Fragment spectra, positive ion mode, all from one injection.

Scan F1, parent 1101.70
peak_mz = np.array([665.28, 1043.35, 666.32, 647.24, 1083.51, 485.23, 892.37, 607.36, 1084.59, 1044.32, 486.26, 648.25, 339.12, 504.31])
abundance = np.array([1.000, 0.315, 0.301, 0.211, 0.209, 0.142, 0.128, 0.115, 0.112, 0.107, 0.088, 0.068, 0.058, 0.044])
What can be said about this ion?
[M+H]+ of C60H92N8O11; a weak lead is Aureobasidin A, CCC(C)C1NC(=O)C2CCCN2C(=O)C(Cc2ccccc2)N(C)C(=O)C(Cc2ccccc2)NC(=O)C(C(C)C)N(C)C(=O)C(C(C)CC)OC(=O)C(C(C)(C)O)N(C)C(=O)C(CC(C)C)NC(=O)C(C(C)C)N(C)C1=O or something close to it. (p = 0.56). Elutes at 0.0 min. CE 35.
Structure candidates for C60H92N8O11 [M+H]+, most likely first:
- Aureobasidin A, CCC(C)C1NC(=O)C2CCCN2C(=O)C(Cc2ccccc2)N(C)C(=O)C(Cc2ccccc2)NC(=O)C(C(C)C)N(C)C(=O)C(C(C)CC)OC(=O)C(C(C)(C)O)N(C)C(=O)C(CC(C)C)NC(=O)C(C(C)C)N(C)C1=O, p=56%
- none of these, p=44%

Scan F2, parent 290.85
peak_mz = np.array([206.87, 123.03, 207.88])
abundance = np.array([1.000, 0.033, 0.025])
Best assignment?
Reads as inorganic or metal-containing ion. (p = 0.65). Elutes at 5.2 min. CE 35.

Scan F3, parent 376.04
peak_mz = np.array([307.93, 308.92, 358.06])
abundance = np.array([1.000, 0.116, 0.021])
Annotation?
Ion formula probably C15H17Cl3N3O2+. Elutes at 5.5 min. CE 35.

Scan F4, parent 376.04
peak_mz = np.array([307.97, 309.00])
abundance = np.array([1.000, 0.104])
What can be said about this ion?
Reads as inorganic or metal-containing ion. A better scan would help confirm this. (p = 0.78). Elutes at 6.8 min. CE 35.

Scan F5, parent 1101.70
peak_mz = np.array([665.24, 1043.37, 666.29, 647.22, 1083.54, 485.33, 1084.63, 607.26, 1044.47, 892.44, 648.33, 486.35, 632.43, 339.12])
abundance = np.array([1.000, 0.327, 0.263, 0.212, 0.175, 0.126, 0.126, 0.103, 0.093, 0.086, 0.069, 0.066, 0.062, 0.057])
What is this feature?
[M+H]+ of C60H92N8O11; a weak lead is Aureobasidin A, CCC(C)C1NC(=O)C2CCCN2C(=O)C(Cc2ccccc2)N(C)C(=O)C(Cc2ccccc2)NC(=O)C(C(C)C)N(C)C(=O)C(C(C)CC)OC(=O)C(C(C)(C)O)N(C)C(=O)C(CC(C)C)NC(=O)C(C(C)C)N(C)C1=O or something close to it. A better scan would help confirm this. (p = 0.52). Elutes at 9.2 min. CE 35.
Structure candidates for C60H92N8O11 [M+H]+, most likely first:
- Aureobasidin A, CCC(C)C1NC(=O)C2CCCN2C(=O)C(Cc2ccccc2)N(C)C(=O)C(Cc2ccccc2)NC(=O)C(C(C)C)N(C)C(=O)C(C(C)CC)OC(=O)C(C(C)(C)O)N(C)C(=O)C(CC(C)C)NC(=O)C(C(C)C)N(C)C1=O, p=52%
- none of these, p=48%

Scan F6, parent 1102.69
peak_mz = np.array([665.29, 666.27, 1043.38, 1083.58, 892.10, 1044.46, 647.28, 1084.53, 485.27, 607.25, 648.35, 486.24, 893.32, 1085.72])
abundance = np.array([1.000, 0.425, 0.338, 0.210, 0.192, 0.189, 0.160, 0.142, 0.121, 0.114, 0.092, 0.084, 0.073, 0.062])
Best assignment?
[M+H]+ of C60H92N8O11; a weak lead is Aureobasidin A, CCC(C)C1NC(=O)C2CCCN2C(=O)C(Cc2ccccc2)N(C)C(=O)C(Cc2ccccc2)NC(=O)C(C(C)C)N(C)C(=O)C(C(C)CC)OC(=O)C(C(C)(C)O)N(C)C(=O)C(CC(C)C)NC(=O)C(C(C)C)N(C)C1=O or something close to it. What was isolated is the M+1 isotope of that ion. (p = 0.69). Elutes at 12.0 min. CE 35.

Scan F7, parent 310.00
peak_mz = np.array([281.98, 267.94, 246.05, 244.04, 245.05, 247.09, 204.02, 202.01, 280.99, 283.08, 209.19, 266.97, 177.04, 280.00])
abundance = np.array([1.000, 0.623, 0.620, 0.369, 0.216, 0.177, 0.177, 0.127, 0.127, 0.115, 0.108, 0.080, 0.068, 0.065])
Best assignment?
Reads as inorganic or metal-containing ion. A better scan would help confirm this. (p = 0.78). Elutes at 13.5 min. CE 35.

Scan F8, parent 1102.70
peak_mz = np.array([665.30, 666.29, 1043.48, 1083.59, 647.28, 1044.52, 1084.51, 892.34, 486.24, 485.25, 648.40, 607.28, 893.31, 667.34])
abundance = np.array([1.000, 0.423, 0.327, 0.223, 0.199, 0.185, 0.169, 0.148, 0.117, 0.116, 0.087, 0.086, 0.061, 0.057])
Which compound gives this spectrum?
[M+H]+ of C60H92N8O11; a weak lead is Aureobasidin A, CCC(C)C1NC(=O)C2CCCN2C(=O)C(Cc2ccccc2)N(C)C(=O)C(Cc2ccccc2)NC(=O)C(C(C)C)N(C)C(=O)C(C(C)CC)OC(=O)C(C(C)(C)O)N(C)C(=O)C(CC(C)C)NC(=O)C(C(C)C)N(C)C1=O or something close to it. What was isolated is the M+1 isotope of that ion. (p = 0.52). Elutes at 22.8 min. CE 35.

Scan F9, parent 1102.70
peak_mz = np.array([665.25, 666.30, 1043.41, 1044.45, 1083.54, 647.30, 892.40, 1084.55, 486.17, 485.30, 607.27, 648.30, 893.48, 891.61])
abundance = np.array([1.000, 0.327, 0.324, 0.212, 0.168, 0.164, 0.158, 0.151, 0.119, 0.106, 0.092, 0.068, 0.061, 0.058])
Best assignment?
[M+H]+ of C60H92N8O11; a weak lead is Aureobasidin A, CCC(C)C1NC(=O)C2CCCN2C(=O)C(Cc2ccccc2)N(C)C(=O)C(Cc2ccccc2)NC(=O)C(C(C)C)N(C)C(=O)C(C(C)CC)OC(=O)C(C(C)(C)O)N(C)C(=O)C(CC(C)C)NC(=O)C(C(C)C)N(C)C1=O or something close to it. What was isolated is the M+1 isotope of that ion. (p = 0.52) The spectrum may be mixed. Elutes at 25.3 min. CE 35.

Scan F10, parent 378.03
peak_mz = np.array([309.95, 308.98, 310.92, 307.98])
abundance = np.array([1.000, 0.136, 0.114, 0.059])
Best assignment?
Reads as inorganic or metal-containing ion. A better scan would help confirm this. (p = 0.78). Elutes at 28.5 min. CE 35.

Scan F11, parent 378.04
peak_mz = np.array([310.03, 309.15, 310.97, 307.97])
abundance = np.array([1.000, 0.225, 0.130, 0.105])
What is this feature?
Reads as inorganic or metal-containing ion. A better scan would help confirm this. (p = 0.78). Elutes at 29.8 min. CE 35.

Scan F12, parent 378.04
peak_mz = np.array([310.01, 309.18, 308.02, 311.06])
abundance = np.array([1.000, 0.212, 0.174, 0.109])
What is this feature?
Reads as inorganic or metal-containing ion. A better scan would help confirm this. (p = 0.78). Elutes at 30.2 min. CE 35.

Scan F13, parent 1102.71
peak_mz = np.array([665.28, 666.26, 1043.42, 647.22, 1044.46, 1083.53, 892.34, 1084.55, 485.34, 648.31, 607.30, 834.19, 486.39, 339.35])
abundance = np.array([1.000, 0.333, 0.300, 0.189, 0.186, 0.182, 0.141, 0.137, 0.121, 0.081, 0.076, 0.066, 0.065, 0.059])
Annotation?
[M+H]+ of C60H92N8O11; a weak lead is Aureobasidin A, CCC(C)C1NC(=O)C2CCCN2C(=O)C(Cc2ccccc2)N(C)C(=O)C(Cc2ccccc2)NC(=O)C(C(C)C)N(C)C(=O)C(C(C)CC)OC(=O)C(C(C)(C)O)N(C)C(=O)C(CC(C)C)NC(=O)C(C(C)C)N(C)C1=O or something close to it. What was isolated is the M+1 isotope of that ion. (p = 0.52). Elutes at 31.5 min. CE 35.

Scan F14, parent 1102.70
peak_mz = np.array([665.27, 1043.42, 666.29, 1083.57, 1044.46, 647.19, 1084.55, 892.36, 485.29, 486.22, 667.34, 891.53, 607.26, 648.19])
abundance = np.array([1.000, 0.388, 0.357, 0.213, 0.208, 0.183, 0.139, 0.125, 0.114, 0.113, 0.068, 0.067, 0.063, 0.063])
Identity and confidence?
[M+H]+ of C60H92N8O11; a weak lead is Aureobasidin A, CCC(C)C1NC(=O)C2CCCN2C(=O)C(Cc2ccccc2)N(C)C(=O)C(Cc2ccccc2)NC(=O)C(C(C)C)N(C)C(=O)C(C(C)CC)OC(=O)C(C(C)(C)O)N(C)C(=O)C(CC(C)C)NC(=O)C(C(C)C)N(C)C1=O or something close to it. What was isolated is the M+1 isotope of that ion. (p = 0.52). Elutes at 36.8 min. CE 35.

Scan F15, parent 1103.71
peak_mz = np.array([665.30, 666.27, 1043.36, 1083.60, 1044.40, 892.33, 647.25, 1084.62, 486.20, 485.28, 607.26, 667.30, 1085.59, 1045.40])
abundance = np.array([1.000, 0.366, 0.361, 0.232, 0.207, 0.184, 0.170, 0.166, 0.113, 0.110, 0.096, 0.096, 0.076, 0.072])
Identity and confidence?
Likely Aureobasidin A, CCC(C)C1NC(=O)C2CCCN2C(=O)C(Cc2ccccc2)N(C)C(=O)C(Cc2ccccc2)NC(=O)C(C(C)C)N(C)C(=O)C(C(C)CC)OC(=O)C(C(C)(C)O)N(C)C(=O)C(CC(C)C)NC(=O)C(C(C)C)N(C)C1=O or a close isomer (C60H92N8O11, [M+H]+). What was isolated is the M+2 isotope of that ion. (p = 0.78) The spectrum may be mixed. Elutes at 38.0 min. CE 35.

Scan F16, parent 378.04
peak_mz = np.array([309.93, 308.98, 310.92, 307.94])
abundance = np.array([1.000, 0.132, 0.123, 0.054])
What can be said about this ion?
Reads as inorganic or metal-containing ion. (p = 0.80). Elutes at 42.1 min. CE 35.

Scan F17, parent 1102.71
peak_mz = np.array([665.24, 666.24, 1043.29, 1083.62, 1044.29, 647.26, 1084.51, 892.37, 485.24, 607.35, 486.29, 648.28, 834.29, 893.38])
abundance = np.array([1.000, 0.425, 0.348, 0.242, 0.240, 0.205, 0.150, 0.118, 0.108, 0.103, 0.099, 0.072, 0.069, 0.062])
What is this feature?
[M+H]+ of C60H92N8O11; a weak lead is Aureobasidin A, CCC(C)C1NC(=O)C2CCCN2C(=O)C(Cc2ccccc2)N(C)C(=O)C(Cc2ccccc2)NC(=O)C(C(C)C)N(C)C(=O)C(C(C)CC)OC(=O)C(C(C)(C)O)N(C)C(=O)C(CC(C)C)NC(=O)C(C(C)C)N(C)C1=O or something close to it. What was isolated is the M+1 isotope of that ion. (p = 0.52). Elutes at 45.7 min. CE 35.

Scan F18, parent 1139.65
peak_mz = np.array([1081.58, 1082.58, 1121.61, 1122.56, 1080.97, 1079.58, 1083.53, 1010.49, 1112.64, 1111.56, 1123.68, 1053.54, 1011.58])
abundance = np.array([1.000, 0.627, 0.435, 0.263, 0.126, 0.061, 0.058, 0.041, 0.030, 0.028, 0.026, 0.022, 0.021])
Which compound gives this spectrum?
[M+K]+ of C60H92N8O11; a weak lead is Aureobasidin A, CCC(C)C1NC(=O)C2CCCN2C(=O)C(Cc2ccccc2)N(C)C(=O)C(Cc2ccccc2)NC(=O)C(C(C)C)N(C)C(=O)C(C(C)CC)OC(=O)C(C(C)(C)O)N(C)C(=O)C(CC(C)C)NC(=O)C(C(C)C)N(C)C1=O or something close to it. This ion alone may not settle the call. (p = 0.51). Elutes at 46.4 min. CE 35.

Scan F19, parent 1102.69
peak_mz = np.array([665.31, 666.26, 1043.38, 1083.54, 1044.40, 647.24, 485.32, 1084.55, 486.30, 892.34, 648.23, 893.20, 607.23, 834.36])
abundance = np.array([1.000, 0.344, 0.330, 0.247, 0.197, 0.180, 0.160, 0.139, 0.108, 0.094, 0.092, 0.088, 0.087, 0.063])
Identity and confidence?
[M+H]+ of C60H92N8O11; a weak lead is Aureobasidin A, CCC(C)C1NC(=O)C2CCCN2C(=O)C(Cc2ccccc2)N(C)C(=O)C(Cc2ccccc2)NC(=O)C(C(C)C)N(C)C(=O)C(C(C)CC)OC(=O)C(C(C)(C)O)N(C)C(=O)C(CC(C)C)NC(=O)C(C(C)C)N(C)C1=O or something close to it. What was isolated is the M+1 isotope of that ion. (p = 0.52). Elutes at 46.4 min. CE 35.

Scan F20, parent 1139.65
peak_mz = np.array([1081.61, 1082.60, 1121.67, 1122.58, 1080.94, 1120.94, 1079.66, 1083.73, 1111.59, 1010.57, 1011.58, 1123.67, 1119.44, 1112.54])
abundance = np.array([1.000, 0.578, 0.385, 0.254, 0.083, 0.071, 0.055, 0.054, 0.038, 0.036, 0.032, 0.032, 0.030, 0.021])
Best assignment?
Likely Aureobasidin A, CCC(C)C1NC(=O)C2CCCN2C(=O)C(Cc2ccccc2)N(C)C(=O)C(Cc2ccccc2)NC(=O)C(C(C)C)N(C)C(=O)C(C(C)CC)OC(=O)C(C(C)(C)O)N(C)C(=O)C(CC(C)C)NC(=O)C(C(C)C)N(C)C1=O or a close isomer (C60H92N8O11, [M+K]+). This ion alone may not settle the call. (p = 0.72). Elutes at 47.3 min. CE 35.

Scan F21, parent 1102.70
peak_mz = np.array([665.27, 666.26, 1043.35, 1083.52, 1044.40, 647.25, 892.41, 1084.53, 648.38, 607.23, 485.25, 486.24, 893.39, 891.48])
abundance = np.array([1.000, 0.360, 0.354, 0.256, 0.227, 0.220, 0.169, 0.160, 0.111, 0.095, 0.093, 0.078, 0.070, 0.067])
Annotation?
[M+H]+ of C60H92N8O11; a weak lead is Aureobasidin A, CCC(C)C1NC(=O)C2CCCN2C(=O)C(Cc2ccccc2)N(C)C(=O)C(Cc2ccccc2)NC(=O)C(C(C)C)N(C)C(=O)C(C(C)CC)OC(=O)C(C(C)(C)O)N(C)C(=O)C(CC(C)C)NC(=O)C(C(C)C)N(C)C1=O or something close to it. What was isolated is the M+1 isotope of that ion. (p = 0.52). Elutes at 47.7 min. CE 35.

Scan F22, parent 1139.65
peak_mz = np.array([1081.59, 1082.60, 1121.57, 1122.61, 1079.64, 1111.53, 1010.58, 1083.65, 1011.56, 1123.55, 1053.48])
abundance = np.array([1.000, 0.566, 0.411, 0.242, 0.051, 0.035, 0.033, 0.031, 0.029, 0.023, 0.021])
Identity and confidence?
[M+K]+ of C60H92N8O11; a weak lead is Aureobasidin A, CCC(C)C1NC(=O)C2CCCN2C(=O)C(Cc2ccccc2)N(C)C(=O)C(Cc2ccccc2)NC(=O)C(C(C)C)N(C)C(=O)C(C(C)CC)OC(=O)C(C(C)(C)O)N(C)C(=O)C(CC(C)C)NC(=O)C(C(C)C)N(C)C1=O or something close to it. This ion alone may not settle the call. (p = 0.52). Elutes at 49.7 min. CE 35.

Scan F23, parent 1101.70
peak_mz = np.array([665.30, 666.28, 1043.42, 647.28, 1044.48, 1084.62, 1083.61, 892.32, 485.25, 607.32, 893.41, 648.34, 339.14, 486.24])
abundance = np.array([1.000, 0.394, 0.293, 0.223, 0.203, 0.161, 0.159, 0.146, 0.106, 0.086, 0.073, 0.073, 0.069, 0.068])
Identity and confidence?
[M+H]+ of C60H92N8O11; a weak lead is Aureobasidin A, CCC(C)C1NC(=O)C2CCCN2C(=O)C(Cc2ccccc2)N(C)C(=O)C(Cc2ccccc2)NC(=O)C(C(C)C)N(C)C(=O)C(C(C)CC)OC(=O)C(C(C)(C)O)N(C)C(=O)C(CC(C)C)NC(=O)C(C(C)C)N(C)C1=O or something close to it. A better scan would help confirm this. (p = 0.52). Elutes at 50.2 min. CE 35.
Structure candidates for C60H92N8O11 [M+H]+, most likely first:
- Aureobasidin A, CCC(C)C1NC(=O)C2CCCN2C(=O)C(Cc2ccccc2)N(C)C(=O)C(Cc2ccccc2)NC(=O)C(C(C)C)N(C)C(=O)C(C(C)CC)OC(=O)C(C(C)(C)O)N(C)C(=O)C(CC(C)C)NC(=O)C(C(C)C)N(C)C1=O, p=52%
- none of these, p=48%

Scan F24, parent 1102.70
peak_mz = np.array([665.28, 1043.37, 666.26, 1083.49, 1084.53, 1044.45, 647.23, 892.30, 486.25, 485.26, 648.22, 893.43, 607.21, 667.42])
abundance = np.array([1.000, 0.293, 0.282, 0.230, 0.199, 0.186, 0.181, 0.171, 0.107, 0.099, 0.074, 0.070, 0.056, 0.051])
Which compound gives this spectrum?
[M+H]+ of C60H92N8O11; a weak lead is Aureobasidin A, CCC(C)C1NC(=O)C2CCCN2C(=O)C(Cc2ccccc2)N(C)C(=O)C(Cc2ccccc2)NC(=O)C(C(C)C)N(C)C(=O)C(C(C)CC)OC(=O)C(C(C)(C)O)N(C)C(=O)C(CC(C)C)NC(=O)C(C(C)C)N(C)C1=O or something close to it. What was isolated is the M+1 isotope of that ion. (p = 0.52). Elutes at 50.3 min. CE 35.

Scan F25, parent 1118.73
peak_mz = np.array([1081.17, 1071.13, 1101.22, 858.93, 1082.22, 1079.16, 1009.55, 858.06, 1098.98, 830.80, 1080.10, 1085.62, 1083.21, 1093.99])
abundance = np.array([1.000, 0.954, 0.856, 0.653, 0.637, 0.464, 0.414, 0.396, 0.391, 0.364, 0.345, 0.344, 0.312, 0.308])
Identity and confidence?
Ion formula probably C60H96N9O11+. This ion alone may not settle the call. Elutes at 50.8 min. CE 35.

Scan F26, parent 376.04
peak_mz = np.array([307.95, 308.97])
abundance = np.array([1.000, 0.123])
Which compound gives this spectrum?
Ion formula probably C15H17Cl3N3O2+. Elutes at 51.4 min. CE 35.

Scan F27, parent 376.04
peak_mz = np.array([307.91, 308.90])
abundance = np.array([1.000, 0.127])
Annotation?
Ion formula probably C15H17Cl3N3O2+. Elutes at 53.1 min. CE 35.

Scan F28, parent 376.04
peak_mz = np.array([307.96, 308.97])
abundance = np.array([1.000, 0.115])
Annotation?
Ion formula probably C15H17Cl3N3O2+. Elutes at 53.1 min. CE 35.

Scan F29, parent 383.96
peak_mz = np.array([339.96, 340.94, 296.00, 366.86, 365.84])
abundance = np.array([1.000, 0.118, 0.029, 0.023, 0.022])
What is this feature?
Reads as inorganic or metal-containing ion. (p = 0.65). Elutes at 55.3 min. CE 35.

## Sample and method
Listed for the study as a whole: Arabidopsis thaliana, blank sample
Mass spectrometer: LTQ-FT (Thermo Fisher Scientific)
This injection: genotype: wild-type; organism: Arabidopsis thaliana; ecotype: Col-0; tissue: leaf
Study: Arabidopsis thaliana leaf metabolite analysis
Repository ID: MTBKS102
